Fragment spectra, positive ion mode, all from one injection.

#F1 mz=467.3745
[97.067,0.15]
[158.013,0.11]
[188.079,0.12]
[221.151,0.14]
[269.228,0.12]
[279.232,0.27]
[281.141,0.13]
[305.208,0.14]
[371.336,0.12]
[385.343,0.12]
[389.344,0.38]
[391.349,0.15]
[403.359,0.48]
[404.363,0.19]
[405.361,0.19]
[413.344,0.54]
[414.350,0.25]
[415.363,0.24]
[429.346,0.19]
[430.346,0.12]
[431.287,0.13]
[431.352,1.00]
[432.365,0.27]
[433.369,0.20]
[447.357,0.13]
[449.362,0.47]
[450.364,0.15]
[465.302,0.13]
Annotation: Ion formula probably C28H51O5+. Estimated probability 0.79. It comes off at 5.1 min.
Peaks: 221.151 C14H21O2+ | 279.232 C18H31O2+ | 385.343 C27H45O+ (CH6O4 lost) | 389.344 C26H45O2+ (C2H6O3 lost) | 403.359 C27H47O2+ (CH2O2 + H2O lost) | 413.344 C28H45O2+ (3 H2O lost) | 431.352 C28H47O3+ (2 H2O lost) | 449.362 C28H49O4+ (H2O lost)

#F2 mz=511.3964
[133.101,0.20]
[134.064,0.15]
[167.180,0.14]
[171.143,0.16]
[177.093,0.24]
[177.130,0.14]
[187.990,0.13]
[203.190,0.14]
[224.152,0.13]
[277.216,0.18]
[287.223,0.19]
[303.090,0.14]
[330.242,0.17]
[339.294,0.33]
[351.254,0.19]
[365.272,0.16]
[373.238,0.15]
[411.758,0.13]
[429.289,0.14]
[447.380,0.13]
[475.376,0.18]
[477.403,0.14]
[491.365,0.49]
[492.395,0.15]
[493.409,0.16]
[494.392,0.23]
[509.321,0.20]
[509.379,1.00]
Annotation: Precursor loses 2 H2O to 475.376, CH2O2 + H2O to 447.380. By mass alone: 167.180 C12H23+. It comes off at 5.1 min.

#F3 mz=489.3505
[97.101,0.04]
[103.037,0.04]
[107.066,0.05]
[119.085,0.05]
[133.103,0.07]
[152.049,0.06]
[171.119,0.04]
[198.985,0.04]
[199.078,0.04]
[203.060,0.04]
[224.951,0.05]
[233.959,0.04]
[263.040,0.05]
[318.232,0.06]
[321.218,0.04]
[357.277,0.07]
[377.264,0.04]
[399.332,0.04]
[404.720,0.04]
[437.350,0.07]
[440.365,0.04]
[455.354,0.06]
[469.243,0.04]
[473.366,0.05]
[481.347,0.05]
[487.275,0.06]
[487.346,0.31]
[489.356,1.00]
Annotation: Ion formula probably C28H50NaO5+. This ion alone may not settle the call. It comes off at 5.1 min.

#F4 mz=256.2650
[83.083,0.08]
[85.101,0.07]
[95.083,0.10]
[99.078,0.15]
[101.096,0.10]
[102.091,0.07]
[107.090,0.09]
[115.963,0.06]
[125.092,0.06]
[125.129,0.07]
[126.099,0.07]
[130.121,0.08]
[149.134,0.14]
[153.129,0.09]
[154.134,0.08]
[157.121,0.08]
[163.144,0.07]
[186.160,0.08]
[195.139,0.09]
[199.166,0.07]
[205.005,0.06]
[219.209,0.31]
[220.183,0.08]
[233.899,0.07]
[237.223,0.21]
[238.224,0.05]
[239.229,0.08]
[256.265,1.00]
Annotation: Ion formula probably C16H34NO+. This scan alone may not settle the call. It comes off at 5.1 min.

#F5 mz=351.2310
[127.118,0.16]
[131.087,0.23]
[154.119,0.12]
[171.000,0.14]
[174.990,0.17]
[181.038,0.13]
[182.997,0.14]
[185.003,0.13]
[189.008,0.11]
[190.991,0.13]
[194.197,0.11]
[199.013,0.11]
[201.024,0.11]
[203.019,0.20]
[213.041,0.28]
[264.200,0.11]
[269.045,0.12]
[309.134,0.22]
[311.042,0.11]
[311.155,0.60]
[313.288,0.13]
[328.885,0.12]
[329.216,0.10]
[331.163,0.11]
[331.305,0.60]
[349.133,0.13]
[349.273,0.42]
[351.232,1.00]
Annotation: Ion formula probably C22H32NaO2+. This ion alone may not settle the call. Some main peaks are unassigned, so the spectrum may be mixed. It comes off at 5.2 min.

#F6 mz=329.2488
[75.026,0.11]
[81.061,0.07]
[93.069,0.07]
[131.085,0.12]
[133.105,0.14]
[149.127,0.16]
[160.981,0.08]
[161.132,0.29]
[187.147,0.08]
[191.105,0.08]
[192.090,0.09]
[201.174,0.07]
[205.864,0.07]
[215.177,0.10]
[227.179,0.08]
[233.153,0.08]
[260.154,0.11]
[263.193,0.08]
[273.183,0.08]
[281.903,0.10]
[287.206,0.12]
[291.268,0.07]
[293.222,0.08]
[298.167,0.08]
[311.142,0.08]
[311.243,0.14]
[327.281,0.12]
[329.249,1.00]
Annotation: Ion formula probably C22H33O2+. It comes off at 5.2 min.

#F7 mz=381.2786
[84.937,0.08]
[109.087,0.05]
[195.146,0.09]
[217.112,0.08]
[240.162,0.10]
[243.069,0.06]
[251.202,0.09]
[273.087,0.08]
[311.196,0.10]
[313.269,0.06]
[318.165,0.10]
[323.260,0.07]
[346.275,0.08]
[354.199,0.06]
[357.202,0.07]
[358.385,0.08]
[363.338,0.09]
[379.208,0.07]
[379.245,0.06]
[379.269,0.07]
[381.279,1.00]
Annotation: Ion formula probably C24H38NaO2+. This ion alone may not settle the call. It comes off at 5.2 min.

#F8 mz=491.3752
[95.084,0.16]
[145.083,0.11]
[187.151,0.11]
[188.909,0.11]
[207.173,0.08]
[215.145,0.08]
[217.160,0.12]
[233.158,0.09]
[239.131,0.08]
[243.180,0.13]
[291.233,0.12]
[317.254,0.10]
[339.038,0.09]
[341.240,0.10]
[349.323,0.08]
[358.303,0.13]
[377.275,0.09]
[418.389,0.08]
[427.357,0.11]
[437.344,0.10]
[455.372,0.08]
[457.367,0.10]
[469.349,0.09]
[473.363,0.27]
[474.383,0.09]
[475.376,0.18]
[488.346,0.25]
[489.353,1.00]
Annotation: Ion formula probably C30H51O5+. It comes off at 5.2 min.

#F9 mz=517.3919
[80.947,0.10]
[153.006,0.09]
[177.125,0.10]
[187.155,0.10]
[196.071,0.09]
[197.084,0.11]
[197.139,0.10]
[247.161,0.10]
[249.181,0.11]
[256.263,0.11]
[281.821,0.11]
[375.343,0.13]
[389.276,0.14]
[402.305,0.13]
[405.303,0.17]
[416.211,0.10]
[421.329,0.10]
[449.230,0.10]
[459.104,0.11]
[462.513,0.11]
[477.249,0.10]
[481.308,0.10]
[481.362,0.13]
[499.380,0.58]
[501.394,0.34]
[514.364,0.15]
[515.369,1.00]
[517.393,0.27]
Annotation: Ion formula probably C32H53O5+. This scan alone may not settle the call. It comes off at 5.2 min.

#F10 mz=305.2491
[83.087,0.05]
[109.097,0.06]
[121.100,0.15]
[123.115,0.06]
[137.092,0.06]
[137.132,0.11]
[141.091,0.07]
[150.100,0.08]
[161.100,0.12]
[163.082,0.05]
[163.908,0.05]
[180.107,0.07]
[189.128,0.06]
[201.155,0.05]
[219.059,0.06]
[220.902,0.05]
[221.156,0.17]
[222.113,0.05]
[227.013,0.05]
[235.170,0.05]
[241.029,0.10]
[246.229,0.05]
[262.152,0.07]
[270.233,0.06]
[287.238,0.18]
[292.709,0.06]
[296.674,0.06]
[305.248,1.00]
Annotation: Ion formula probably C20H33O2+. It comes off at 5.2 min.

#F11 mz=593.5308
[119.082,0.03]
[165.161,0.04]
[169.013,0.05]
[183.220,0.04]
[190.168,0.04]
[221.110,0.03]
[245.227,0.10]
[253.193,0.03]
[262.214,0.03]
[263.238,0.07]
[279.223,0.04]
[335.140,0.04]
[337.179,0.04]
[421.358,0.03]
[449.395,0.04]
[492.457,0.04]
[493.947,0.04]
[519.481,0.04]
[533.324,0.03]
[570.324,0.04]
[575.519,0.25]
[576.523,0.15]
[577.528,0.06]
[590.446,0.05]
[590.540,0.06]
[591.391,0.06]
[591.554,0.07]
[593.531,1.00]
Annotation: Precursor loses H2O to 575.519. Ranked ion formulas (unconfirmed): C36H69N2O4+ 0.27. It comes off at 5.2 min.

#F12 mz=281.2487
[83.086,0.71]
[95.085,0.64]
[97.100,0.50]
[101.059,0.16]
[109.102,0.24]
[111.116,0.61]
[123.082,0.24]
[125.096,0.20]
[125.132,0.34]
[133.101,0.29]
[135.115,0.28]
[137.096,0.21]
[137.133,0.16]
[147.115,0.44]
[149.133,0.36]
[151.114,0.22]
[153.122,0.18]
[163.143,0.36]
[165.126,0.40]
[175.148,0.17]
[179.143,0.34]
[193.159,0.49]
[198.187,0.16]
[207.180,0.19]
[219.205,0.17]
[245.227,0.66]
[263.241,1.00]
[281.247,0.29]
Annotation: Ion C18H33O2+, likely [M+H]+ of C18H32O2; structure open. Class: Fatty Acyls. Estimated probability 0.81. It comes off at 5.2 min.
Peaks: 83.086 C6H11+ | 95.085 C7H11+ | 97.100 C7H13+ | 101.059 C5H9O2+ | 109.102 C8H13+ | 111.116 C8H15+ | 123.082 C8H11O+ | 125.096 C8H13O+ | 125.132 C9H17+ | 133.101 C10H13+ | 135.115 C10H15+ | 137.096 C9H13O+ | 137.133 C10H17+ | 147.115 C11H15+ | 149.133 C11H17+ | 165.126 C11H17O+ | 179.143 C12H19O+ | 193.159 C13H21O+ (C5H12O lost) | 245.227 C18H29+ (2 H2O lost) | 281.247 C18H33O2+ precursor

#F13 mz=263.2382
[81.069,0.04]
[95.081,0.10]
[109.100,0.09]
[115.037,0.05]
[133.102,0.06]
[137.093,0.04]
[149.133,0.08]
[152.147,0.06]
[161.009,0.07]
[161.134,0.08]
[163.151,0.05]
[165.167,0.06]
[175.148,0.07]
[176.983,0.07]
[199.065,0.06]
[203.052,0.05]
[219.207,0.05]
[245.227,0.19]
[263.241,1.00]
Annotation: Precursor loses H2O to 245.227. By mass alone: 149.133 C11H17+. It comes off at 5.2 min.

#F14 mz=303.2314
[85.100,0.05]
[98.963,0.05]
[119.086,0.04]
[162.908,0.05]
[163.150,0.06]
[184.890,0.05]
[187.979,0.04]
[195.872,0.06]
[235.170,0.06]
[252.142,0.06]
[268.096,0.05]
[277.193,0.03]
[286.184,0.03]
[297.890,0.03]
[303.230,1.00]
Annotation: The ion is C18H32NaO2+. This ion alone may not settle the call. It comes off at 5.3 min.

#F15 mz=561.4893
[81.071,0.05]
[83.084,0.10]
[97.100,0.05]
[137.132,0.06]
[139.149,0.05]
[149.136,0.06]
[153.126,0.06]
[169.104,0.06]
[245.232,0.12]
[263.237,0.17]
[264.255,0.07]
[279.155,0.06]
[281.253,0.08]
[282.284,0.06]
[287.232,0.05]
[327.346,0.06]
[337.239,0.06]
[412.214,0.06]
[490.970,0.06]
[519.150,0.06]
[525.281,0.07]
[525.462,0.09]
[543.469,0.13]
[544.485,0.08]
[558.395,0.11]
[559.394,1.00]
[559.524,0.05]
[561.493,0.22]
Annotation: Ion formula probably C36H65O4+. This scan alone may not settle the call. It comes off at 5.3 min.

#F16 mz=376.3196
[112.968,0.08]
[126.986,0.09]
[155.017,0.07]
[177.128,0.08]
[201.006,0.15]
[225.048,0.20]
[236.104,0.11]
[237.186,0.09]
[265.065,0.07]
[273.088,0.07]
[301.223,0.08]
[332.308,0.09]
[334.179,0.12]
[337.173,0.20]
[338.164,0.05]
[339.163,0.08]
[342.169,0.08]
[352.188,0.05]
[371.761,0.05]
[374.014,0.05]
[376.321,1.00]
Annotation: Ion formula probably C24H42NO2+. This scan alone may not settle the call. It comes off at 5.3 min.

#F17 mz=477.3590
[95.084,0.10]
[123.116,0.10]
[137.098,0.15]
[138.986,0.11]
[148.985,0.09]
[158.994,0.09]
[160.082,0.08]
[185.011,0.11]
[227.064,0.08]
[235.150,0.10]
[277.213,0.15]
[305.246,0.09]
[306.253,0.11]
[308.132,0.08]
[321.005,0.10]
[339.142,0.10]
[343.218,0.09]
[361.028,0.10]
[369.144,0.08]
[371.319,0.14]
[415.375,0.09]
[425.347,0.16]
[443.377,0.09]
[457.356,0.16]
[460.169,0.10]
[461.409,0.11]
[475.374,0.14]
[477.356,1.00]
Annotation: Ion formula probably C29H49O5+. This scan alone may not settle the call. It comes off at 5.3 min.

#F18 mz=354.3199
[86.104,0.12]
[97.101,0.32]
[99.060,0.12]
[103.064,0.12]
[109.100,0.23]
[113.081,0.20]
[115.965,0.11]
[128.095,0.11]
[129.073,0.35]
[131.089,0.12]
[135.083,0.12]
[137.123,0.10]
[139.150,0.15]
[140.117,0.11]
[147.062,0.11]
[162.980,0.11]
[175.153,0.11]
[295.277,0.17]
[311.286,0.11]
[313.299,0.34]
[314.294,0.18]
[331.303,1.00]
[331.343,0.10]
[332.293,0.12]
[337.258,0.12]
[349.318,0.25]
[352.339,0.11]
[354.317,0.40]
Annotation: By mass alone: 139.150 C10H19+, 97.101 C7H13+. It comes off at 5.3 min.

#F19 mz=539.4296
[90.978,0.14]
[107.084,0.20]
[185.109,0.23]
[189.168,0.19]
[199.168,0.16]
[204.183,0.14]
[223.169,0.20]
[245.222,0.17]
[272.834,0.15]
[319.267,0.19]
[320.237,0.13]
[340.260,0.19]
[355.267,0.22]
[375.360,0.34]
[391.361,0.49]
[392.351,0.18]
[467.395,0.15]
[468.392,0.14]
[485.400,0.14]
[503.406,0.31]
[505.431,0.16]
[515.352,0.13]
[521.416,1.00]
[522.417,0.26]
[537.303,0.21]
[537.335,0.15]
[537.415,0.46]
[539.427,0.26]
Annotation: Ion formula probably C32H59O6+. This scan alone may not settle the call. It comes off at 5.3 min.

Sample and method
Sample origin: Homo sapiens
Mass spectrometer: maXis
Preparation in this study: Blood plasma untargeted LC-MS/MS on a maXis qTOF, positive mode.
This injection: clinical group: before antibiotics; treatment: probe drugs (omeprazole, dextromethorphan, caffeine, midazolam); time: 030 min after dosing; material: blood plasma; method: LC-MS/MS positive mode maXis
Data set: INN - Drug Metabolism Blood
MassIVE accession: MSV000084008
